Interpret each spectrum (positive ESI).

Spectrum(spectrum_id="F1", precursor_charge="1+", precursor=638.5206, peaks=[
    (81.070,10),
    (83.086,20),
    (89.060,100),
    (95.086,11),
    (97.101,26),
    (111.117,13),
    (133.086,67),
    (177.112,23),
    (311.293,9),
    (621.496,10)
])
[M+NH4]+ of C34H68O9; a weak lead is CCCCCCCCC=CCCCCCCCCOCCOCCOCCOCCOCCOCCOCCOCCO or something close to it. Class: Organooxygen compounds. (p = 0.52). Retention 6.0 min.
Peaks:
- 621.496 C34H69O9+ loss of NH3
- 311.293 C20H39O2+
- 111.117 C8H15+
- 97.101 C7H13+
- 95.086 C7H11+
- 83.086 C6H11+
- 81.070 C6H9+
Ranked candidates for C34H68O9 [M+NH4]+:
- 52% CCCCCCCCC=CCCCCCCCCOCCOCCOCCOCCOCCOCCOCCOCCO
- 6% CCCCCCCCC=CCCCCCCCCC(O)COCCOCCOCCOCCOCCOCCOCCO
- 42% something else

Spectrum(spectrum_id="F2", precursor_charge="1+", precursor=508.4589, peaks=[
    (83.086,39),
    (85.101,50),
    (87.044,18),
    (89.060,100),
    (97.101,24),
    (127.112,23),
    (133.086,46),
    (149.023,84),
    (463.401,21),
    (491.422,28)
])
Ion formula probably C28H62NO6+. A better scan would help confirm this. (p = 0.61). Retention 6.0 min.
Peaks:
- 463.401 C26H55O6+ loss of C2H7N
- 127.112 C8H15O+
- 97.101 C7H13+
- 87.044 C4H7O2+
- 85.101 C6H13+
- 83.086 C6H11+

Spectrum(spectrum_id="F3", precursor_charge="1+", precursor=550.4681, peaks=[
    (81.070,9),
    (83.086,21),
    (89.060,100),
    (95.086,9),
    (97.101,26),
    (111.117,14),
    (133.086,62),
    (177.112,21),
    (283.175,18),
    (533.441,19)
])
[M+NH4]+ of C30H60O7; a weak lead is CCCCCCCCC=CCCCCCCCCOCCOCCOCCOCCOCCOCCO or something close to it. Class: Organooxygen compounds. (p = 0.57). Retention 6.0 min.
Peaks:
- 533.441 C30H61O7+ loss of NH3
- 283.175 C12H27O7+
- 111.117 C8H15+
- 97.101 C7H13+
- 95.086 C7H11+
- 83.086 C6H11+
- 81.070 C6H9+
Ranked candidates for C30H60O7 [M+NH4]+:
- 57% CCCCCCCCC=CCCCCCCCCOCCOCCOCCOCCOCCOCCO
- 43% something else

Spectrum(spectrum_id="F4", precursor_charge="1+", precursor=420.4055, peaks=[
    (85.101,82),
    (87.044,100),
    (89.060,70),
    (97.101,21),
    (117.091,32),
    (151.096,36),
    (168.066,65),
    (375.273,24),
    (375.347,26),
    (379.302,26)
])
Likely formula C24H50O4 ([M+NH4]+, ion C24H54NO4+). A better scan would help confirm this. (p = 0.79). Retention 6.0 min.
Peaks:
- 375.347 C22H47O4+ loss of C2H7N
- 151.096 C6H15O4+
- 117.091 C6H13O2+
- 97.101 C7H13+
- 87.044 C4H7O2+
- 85.101 C6H13+
Ranked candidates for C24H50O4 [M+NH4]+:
- 10% CCCCCCCCCCCCCOCC(C)OCC(C)OCC(C)OCC (in silico)
- 90% something else

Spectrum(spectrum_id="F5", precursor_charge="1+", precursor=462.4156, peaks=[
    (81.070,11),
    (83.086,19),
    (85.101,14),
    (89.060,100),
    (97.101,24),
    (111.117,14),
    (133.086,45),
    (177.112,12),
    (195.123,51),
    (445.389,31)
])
[M+NH4]+ of C26H52O5; a weak lead is 2-[2-[2-(2-octadec-9-enoxyethoxy)ethoxy]ethoxy]ethanol, CCCCCCCCC=CCCCCCCCCOCCOCCOCCOCCO or something close to it. Class: Organooxygen compounds. (p = 0.63). Retention 6.0 min.
Peaks:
- 445.389 C26H53O5+ loss of NH3
- 195.123 C8H19O5+
- 111.117 C8H15+
- 97.101 C7H13+
- 85.101 C6H13+
- 83.086 C6H11+
- 81.070 C6H9+
Ranked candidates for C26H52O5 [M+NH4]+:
- 63% 2-[2-[2-(2-octadec-9-enoxyethoxy)ethoxy]ethoxy]ethanol, CCCCCCCCC=CCCCCCCCCOCCOCCOCCOCCO
- 37% something else

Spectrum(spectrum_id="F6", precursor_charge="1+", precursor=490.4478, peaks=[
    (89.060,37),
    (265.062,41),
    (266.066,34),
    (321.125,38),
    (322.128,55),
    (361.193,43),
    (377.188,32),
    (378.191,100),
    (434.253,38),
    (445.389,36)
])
Likely formula C28H56O5 ([M+NH4]+, ion C28H60NO5+). Much of the strong signal is not assigned to this ion. Retention 6.0 min.

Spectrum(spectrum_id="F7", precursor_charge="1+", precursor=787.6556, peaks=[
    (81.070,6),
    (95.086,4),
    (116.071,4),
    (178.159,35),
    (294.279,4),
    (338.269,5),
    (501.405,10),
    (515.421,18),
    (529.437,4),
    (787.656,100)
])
Fragments with one fitting formula: 116.071 C5H10NO2+, 95.086 C7H11+, 81.070 C6H9+. Retention 6.0 min.

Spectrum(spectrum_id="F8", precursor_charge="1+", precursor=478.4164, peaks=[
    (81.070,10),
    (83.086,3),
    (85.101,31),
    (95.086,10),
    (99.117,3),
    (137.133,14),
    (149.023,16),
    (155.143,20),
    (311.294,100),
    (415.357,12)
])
Fragments with one fitting formula: 137.133 C10H17+, 95.086 C7H11+, 85.101 C6H13+, 81.070 C6H9+. Retention 6.0 min.

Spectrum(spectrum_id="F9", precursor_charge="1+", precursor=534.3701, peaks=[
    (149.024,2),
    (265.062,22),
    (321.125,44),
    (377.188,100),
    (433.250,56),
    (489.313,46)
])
Ranked ion formulas (unconfirmed): C31H53NO4P+ (97% of fragment height). Neutral losses: C2H7N to 489.313. Retention 6.0 min.

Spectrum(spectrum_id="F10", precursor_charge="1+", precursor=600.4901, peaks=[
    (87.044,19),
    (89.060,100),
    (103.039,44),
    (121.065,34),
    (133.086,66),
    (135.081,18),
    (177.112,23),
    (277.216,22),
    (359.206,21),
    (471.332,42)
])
Fragments with one fitting formula: 103.039 C4H7O3+, 89.060 C4H9O2+, 87.044 C4H7O2+. Commonly read as 89.060 (polyethylene glycol unit), though other structures fit. Retention 6.1 min.

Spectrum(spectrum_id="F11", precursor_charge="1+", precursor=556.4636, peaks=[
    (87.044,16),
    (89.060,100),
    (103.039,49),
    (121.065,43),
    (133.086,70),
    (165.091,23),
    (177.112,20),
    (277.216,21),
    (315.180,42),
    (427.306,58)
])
Fragments with one fitting formula: 103.039 C4H7O3+, 89.060 C4H9O2+, 87.044 C4H7O2+. Commonly read as 89.060 (polyethylene glycol unit), though other structures fit. Retention 6.1 min.

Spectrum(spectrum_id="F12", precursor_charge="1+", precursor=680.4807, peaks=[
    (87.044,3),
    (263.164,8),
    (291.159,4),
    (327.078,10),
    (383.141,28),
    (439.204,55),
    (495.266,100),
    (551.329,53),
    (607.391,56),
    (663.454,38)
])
Likely Tris(2,4-di-tert-butylphenyl)phosphate, CC(C)(C)c1ccc(OP(=O)(Oc2ccc(C(C)(C)C)cc2C(C)(C)C)Oc2ccc(C(C)(C)C)cc2C(C)(C)C)c(C(C)(C)C)c1 (C42H63O4P, [M+NH4]+). Class: Organic phosphoric acids and derivatives. (p = 0.84). Retention 6.1 min.
Peaks:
- 663.454 C42H64O4P+ loss of NH3
- 607.391 C38H56O4P+ loss of C4H11N
- 551.329 C34H48O4P+
- 495.266 C30H40O4P+
- 439.204 C26H32O4P+
- 383.141 C22H24O4P+
- 327.078 C18H16O4P+
Ranked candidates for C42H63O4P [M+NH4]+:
- 84% Tris(2,4-di-tert-butylphenyl)phosphate, CC(C)(C)c1ccc(OP(=O)(Oc2ccc(C(C)(C)C)cc2C(C)(C)C)Oc2ccc(C(C)(C)C)cc2C(C)(C)C)c(C(C)(C)C)c1
- 16% something else

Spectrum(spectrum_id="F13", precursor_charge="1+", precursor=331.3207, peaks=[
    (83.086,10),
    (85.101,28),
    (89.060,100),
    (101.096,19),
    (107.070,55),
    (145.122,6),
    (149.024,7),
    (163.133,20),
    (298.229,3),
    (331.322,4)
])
[M+H]+ of C20H42O3; a weak lead is 1-[2-(2-butoxyethoxy)ethoxy]dodecane, CCCCCCCCCCCCOCCOCCOCCCC or something close to it. Class: Organooxygen compounds. (p = 0.51). Retention 6.1 min.
Peaks:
- 331.322 C20H43O3+ (precursor)
- 163.133 C8H19O3+
- 145.122 C8H17O2+
- 107.070 C4H11O3+
- 101.096 C6H13O+
- 85.101 C6H13+
- 83.086 C6H11+
Ranked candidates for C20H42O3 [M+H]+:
- 30% 1-[2-(2-butoxyethoxy)ethoxy]dodecane, CCCCCCCCCCCCOCCOCCOCCCC
- 4% 2-(2-hexadecoxyethoxy)ethanol, CCCCCCCCCCCCCCCCOCCOCCO
- 66% something else

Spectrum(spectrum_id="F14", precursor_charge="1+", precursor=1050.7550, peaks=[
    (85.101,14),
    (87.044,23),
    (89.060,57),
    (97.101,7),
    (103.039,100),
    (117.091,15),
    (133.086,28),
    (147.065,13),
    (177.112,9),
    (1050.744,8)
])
Fragments with one fitting formula: 103.039 C4H7O3+, 97.101 C7H13+, 89.060 C4H9O2+, 87.044 C4H7O2+, 85.101 C6H13+. Commonly read as 89.060 (polyethylene glycol unit), though other structures fit. Retention 6.1 min.

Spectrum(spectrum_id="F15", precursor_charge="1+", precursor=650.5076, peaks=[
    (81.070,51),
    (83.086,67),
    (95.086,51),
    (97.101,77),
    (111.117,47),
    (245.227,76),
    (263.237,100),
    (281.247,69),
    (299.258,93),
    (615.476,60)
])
Fragments with one fitting formula: 111.117 C8H15+, 97.101 C7H13+, 95.086 C7H11+, 83.086 C6H11+, 81.070 C6H9+. Retention 6.1 min.

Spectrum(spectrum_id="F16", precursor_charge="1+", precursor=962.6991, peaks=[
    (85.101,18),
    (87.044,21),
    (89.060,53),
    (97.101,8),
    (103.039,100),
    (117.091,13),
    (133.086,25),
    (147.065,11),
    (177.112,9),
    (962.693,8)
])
Likely formula C48H96O17 ([M+NH4]+, ion C48H100NO17+). (p = 0.86). Retention 6.1 min.
Peaks:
- 962.693 C48H100NO17+ (precursor)
- 177.112 C8H17O4+
- 147.065 C6H11O4+
- 133.086 C6H13O3+
- 117.091 C6H13O2+
- 103.039 C4H7O3+
- 97.101 C7H13+
- 89.060 C4H9O2+
- 87.044 C4H7O2+
- 85.101 C6H13+
Ranked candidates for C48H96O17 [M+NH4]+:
- 12% CCCCCCCCCCCCCCCCCCOCCOCCOCCOCCOCCOCCOCCOCCOCCOCCOCCOCCOCCOCCOCC(=O)O (in silico)
- 88% something else

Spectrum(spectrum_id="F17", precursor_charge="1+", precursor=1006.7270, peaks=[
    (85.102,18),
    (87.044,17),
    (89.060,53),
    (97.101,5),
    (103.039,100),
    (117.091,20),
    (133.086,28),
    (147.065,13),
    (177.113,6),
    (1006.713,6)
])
Likely formula C50H100O18 ([M+NH4]+, ion C50H104NO18+). (p = 0.84). Retention 6.1 min.
Peaks:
- 177.113 C8H17O4+
- 147.065 C6H11O4+
- 133.086 C6H13O3+
- 117.091 C6H13O2+
- 103.039 C4H7O3+
- 97.101 C7H13+
- 89.060 C4H9O2+
- 87.044 C4H7O2+
- 85.102 C6H13+
Ranked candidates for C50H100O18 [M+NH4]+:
- 13% CCCCCCCCCCCCCCCCCCOCCOCCOCCOCCOCCOCCOCCOCCOCCOCCOCCOCCOCCOCCOCCOCC(=O)O (in silico)
- 87% something else

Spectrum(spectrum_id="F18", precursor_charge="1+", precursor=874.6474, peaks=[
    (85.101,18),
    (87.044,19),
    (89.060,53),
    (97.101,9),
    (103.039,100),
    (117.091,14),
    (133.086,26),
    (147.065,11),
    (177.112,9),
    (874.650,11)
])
Ion formula probably C44H92NO15+. (p = 0.56). Retention 6.1 min.
Peaks:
- 874.650 C44H92NO15+ (precursor)
- 177.112 C8H17O4+
- 147.065 C6H11O4+
- 133.086 C6H13O3+
- 117.091 C6H13O2+
- 103.039 C4H7O3+
- 97.101 C7H13+
- 89.060 C4H9O2+
- 87.044 C4H7O2+
- 85.101 C6H13+
Ranked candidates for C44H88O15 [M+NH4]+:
- 44% CCCCCCCCCCCCCCCCCCOCCOCCOCCOCCOCCOCCOCCOCCOCCOCCOCCOCCOCC(=O)O
- 56% something else

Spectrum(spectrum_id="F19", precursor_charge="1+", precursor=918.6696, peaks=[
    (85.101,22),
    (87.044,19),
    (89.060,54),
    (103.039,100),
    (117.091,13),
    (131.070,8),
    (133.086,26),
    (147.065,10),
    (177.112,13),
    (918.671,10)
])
Likely formula C46H92O16 ([M+NH4]+, ion C46H96NO16+). (p = 0.74). Retention 6.1 min.
Peaks:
- 918.671 C46H96NO16+ (precursor)
- 177.112 C8H17O4+
- 147.065 C6H11O4+
- 133.086 C6H13O3+
- 131.070 C6H11O3+
- 117.091 C6H13O2+
- 103.039 C4H7O3+
- 89.060 C4H9O2+
- 87.044 C4H7O2+
- 85.101 C6H13+
Ranked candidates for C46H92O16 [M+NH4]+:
- 13% CCCCCCCCCCCCCCCCCCOCCOCCOCCOCCOCCOCCOCCOCCOCCOCCOCCOCCOCCOCC(=O)O (in silico)
- 87% something else

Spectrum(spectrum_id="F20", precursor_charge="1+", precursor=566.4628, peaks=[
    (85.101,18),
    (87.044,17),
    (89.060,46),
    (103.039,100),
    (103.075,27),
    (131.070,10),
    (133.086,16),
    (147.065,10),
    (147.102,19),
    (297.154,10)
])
Likely formula C30H60O8 ([M+NH4]+, ion C30H64NO8+). (p = 0.88). Retention 6.1 min.
Peaks:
- 297.154 C12H25O8+
- 147.102 C7H15O3+
- 147.065 C6H11O4+
- 131.070 C6H11O3+
- 103.075 C5H11O2+
- 103.039 C4H7O3+
- 87.044 C4H7O2+
- 85.101 C6H13+
Ranked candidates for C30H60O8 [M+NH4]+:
- 44% CCCCCCCCCCCCCCCCCCOCCOCCOCCOCCOCCOCC(=O)O
- 9% CC(C)CCCCCCCCCCCCCCCOCCOCCOCCOCCOCCOCC(=O)O
- 47% something else

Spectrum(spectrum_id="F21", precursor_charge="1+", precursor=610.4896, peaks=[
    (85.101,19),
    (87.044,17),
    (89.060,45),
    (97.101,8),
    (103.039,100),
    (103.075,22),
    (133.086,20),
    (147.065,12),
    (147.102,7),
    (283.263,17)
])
[M+NH4]+ of C32H64O9; a weak lead is CCCCCCCCCCCCCCCCCCOCCOCCOCCOCCOCCOCCOCC(=O)O or something close to it. Class: Carboxylic acids and derivatives. (p = 0.66). Retention 6.1 min.
Peaks:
- 283.263 C18H35O2+
- 147.102 C7H15O3+
- 147.065 C6H11O4+
- 103.075 C5H11O2+
- 103.039 C4H7O3+
- 97.101 C7H13+
- 87.044 C4H7O2+
- 85.101 C6H13+
Ranked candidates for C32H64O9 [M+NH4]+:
- 66% CCCCCCCCCCCCCCCCCCOCCOCCOCCOCCOCCOCCOCC(=O)O
- 34% something else

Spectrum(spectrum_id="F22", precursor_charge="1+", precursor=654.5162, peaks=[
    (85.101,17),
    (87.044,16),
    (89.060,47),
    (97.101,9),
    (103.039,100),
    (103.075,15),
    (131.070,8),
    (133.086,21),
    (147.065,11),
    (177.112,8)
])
[M+NH4]+ of C34H68O10; a weak lead is CCCCCCCCCCCCCCCCCCOCCOCCOCCOCCOCCOCCOCCOCC(=O)O or something close to it. Class: Carboxylic acids and derivatives. (p = 0.69). Retention 6.1 min.
Peaks:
- 147.065 C6H11O4+
- 131.070 C6H11O3+
- 103.075 C5H11O2+
- 103.039 C4H7O3+
- 97.101 C7H13+
- 87.044 C4H7O2+
- 85.101 C6H13+
Ranked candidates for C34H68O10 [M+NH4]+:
- 69% CCCCCCCCCCCCCCCCCCOCCOCCOCCOCCOCCOCCOCCOCC(=O)O
- 31% something else

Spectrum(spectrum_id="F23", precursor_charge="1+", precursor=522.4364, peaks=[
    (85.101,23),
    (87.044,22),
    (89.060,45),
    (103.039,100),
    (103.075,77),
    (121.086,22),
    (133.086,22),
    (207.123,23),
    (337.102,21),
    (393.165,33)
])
[M+NH4]+ of C28H56O7; a weak lead is CCCCCCCCCCCCCCCCCCOCCOCCOCCOCCOCC(=O)O or something close to it. (p = 0.67). Retention 6.1 min.
Peaks:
- 207.123 C9H19O5+
- 121.086 C5H13O3+
- 103.075 C5H11O2+
- 103.039 C4H7O3+
- 87.044 C4H7O2+
- 85.101 C6H13+
Ranked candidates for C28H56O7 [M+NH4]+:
- 67% CCCCCCCCCCCCCCCCCCOCCOCCOCCOCCOCC(=O)O
- 33% something else

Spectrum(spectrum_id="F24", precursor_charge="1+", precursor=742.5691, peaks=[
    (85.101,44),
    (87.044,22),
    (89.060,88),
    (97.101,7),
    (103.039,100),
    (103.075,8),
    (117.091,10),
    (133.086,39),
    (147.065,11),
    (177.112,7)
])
[M+NH4]+ of C38H76O12; a weak lead is CCCCCCCCCCCCCCCCCCOCCOCCOCCOCCOCCOCCOCCOCCOCCOCC(=O)O or something close to it. Class: Carboxylic acids and derivatives. (p = 0.55). Retention 6.2 min.
Peaks:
- 177.112 C8H17O4+
- 147.065 C6H11O4+
- 133.086 C6H13O3+
- 117.091 C6H13O2+
- 103.075 C5H11O2+
- 103.039 C4H7O3+
- 97.101 C7H13+
- 89.060 C4H9O2+
- 87.044 C4H7O2+
- 85.101 C6H13+
Ranked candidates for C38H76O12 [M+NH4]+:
- 55% CCCCCCCCCCCCCCCCCCOCCOCCOCCOCCOCCOCCOCCOCCOCCOCC(=O)O
- 45% something else

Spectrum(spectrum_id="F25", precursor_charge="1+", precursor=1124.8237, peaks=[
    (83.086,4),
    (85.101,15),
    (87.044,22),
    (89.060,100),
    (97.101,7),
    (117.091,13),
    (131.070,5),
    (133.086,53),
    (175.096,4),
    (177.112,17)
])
[M+NH4]+ of C56H114O20; a weak lead is CCCCCCCCCCCCCCCCCCOCCOCCOCCOCCOCCOCCOCCOCCOCCOCCOCCOCCOCCOCCOCCOCCOCCOCCOCCO or something close to it. (p = 0.51). Retention 6.2 min.
Peaks:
- 177.112 C8H17O4+
- 133.086 C6H13O3+
- 131.070 C6H11O3+
- 117.091 C6H13O2+
- 97.101 C7H13+
- 89.060 C4H9O2+
- 87.044 C4H7O2+
- 85.101 C6H13+
- 83.086 C6H11+
Ranked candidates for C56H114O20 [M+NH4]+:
- 41% CCCCCCCCCCCCCCCCCCOCCOCCOCCOCCOCCOCCOCCOCCOCCOCCOCCOCCOCCOCCOCCOCCOCCOCCOCCO
- 59% something else

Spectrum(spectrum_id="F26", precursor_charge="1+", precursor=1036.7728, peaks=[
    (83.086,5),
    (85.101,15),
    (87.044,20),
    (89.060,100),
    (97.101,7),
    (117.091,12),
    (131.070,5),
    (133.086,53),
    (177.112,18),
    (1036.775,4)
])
Likely formula C52H106O18 ([M+NH4]+, ion C52H110NO18+). (p = 0.84). Retention 6.2 min.
Peaks:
- 1036.775 C52H110NO18+ (precursor)
- 177.112 C8H17O4+
- 133.086 C6H13O3+
- 131.070 C6H11O3+
- 117.091 C6H13O2+
- 97.101 C7H13+
- 89.060 C4H9O2+
- 87.044 C4H7O2+
- 85.101 C6H13+
- 83.086 C6H11+
Ranked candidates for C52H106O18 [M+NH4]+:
- 48% CCCCCCCCCCCCCCCCCCOCCOCCOCCOCCOCCOCCOCCOCCOCCOCCOCCOCCOCCOCCOCCOCCOCCO
- 52% something else

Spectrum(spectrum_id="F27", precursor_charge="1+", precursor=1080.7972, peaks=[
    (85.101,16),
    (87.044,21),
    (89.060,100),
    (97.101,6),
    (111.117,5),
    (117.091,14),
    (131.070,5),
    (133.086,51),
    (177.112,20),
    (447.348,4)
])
Likely formula C54H110O19 ([M+NH4]+, ion C54H114NO19+). Class: Organooxygen compounds. (p = 0.88). Retention 6.2 min.
Peaks:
- 447.348 C28H47O4+
- 177.112 C8H17O4+
- 133.086 C6H13O3+
- 131.070 C6H11O3+
- 117.091 C6H13O2+
- 111.117 C8H15+
- 97.101 C7H13+
- 89.060 C4H9O2+
- 87.044 C4H7O2+
- 85.101 C6H13+
Ranked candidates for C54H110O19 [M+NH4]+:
- 48% CCCCCCCCCCCCCCCCCCOCCOCCOCCOCCOCCOCCOCCOCCOCCOCCOCCOCCOCCOCCOCCOCCOCCOCCO
- 52% something else

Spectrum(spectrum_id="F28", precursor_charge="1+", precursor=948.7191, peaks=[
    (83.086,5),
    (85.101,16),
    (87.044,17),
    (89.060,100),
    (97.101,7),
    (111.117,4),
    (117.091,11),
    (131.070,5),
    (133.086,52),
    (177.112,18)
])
Likely formula C48H98O16 ([M+NH4]+, ion C48H102NO16+). (p = 0.89). Retention 6.2 min.
Peaks:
- 177.112 C8H17O4+
- 133.086 C6H13O3+
- 131.070 C6H11O3+
- 117.091 C6H13O2+
- 111.117 C8H15+
- 97.101 C7H13+
- 89.060 C4H9O2+
- 87.044 C4H7O2+
- 85.101 C6H13+
- 83.086 C6H11+
Ranked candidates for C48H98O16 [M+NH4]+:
- 48% CCCCCCCCCCCCCCCCCCOCCOCCOCCOCCOCCOCCOCCOCCOCCOCCOCCOCCOCCOCCOCCO
- 52% something else

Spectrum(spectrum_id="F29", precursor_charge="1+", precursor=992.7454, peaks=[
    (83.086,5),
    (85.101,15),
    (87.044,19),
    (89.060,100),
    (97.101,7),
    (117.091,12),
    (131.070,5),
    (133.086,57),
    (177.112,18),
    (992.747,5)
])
[M+NH4]+ of C50H102O17; a weak lead is CCCCCCCCCCCCCCCCCCOCCOCCOCCOCCOCCOCCOCCOCCOCCOCCOCCOCCOCCOCCOCCOCCO or something close to it. (p = 0.53). Retention 6.2 min.
Peaks:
- 992.747 C50H106NO17+ (precursor)
- 177.112 C8H17O4+
- 133.086 C6H13O3+
- 131.070 C6H11O3+
- 117.091 C6H13O2+
- 97.101 C7H13+
- 89.060 C4H9O2+
- 87.044 C4H7O2+
- 85.101 C6H13+
- 83.086 C6H11+
Ranked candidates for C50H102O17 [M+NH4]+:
- 53% CCCCCCCCCCCCCCCCCCOCCOCCOCCOCCOCCOCCOCCOCCOCCOCCOCCOCCOCCOCCOCCOCCO
- 4% CC(C)CCCCCCCCCCCCCCCOCCOCCOCCOCCOCCOCCOCCOCCOCCOCCOCCOCCOCCOCCOCCOCCO
- 43% something else

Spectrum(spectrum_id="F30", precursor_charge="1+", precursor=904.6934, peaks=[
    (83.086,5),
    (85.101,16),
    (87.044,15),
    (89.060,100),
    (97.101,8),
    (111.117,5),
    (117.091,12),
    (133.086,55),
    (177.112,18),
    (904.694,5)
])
Likely formula C46H94O15 ([M+NH4]+, ion C46H98NO15+). Class: Organooxygen compounds. (p = 0.88). Retention 6.2 min.
Peaks:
- 904.694 C46H98NO15+ (precursor)
- 177.112 C8H17O4+
- 133.086 C6H13O3+
- 117.091 C6H13O2+
- 111.117 C8H15+
- 97.101 C7H13+
- 89.060 C4H9O2+
- 87.044 C4H7O2+
- 85.101 C6H13+
- 83.086 C6H11+
Ranked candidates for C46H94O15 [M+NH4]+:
- 48% CCCCCCCCCCCCCCCCCCOCCOCCOCCOCCOCCOCCOCCOCCOCCOCCOCCOCCOCCOCCO
- 52% something else

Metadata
Organism or sample type: Amycolatopsis
Instrument: Q-Exactive
Preparation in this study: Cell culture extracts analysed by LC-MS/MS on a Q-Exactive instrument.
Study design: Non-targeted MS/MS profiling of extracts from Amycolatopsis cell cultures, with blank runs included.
Material: cell culture extract
Method: Q-Exactive LC-MS/MS
Title: Amycolatopsis Extracts
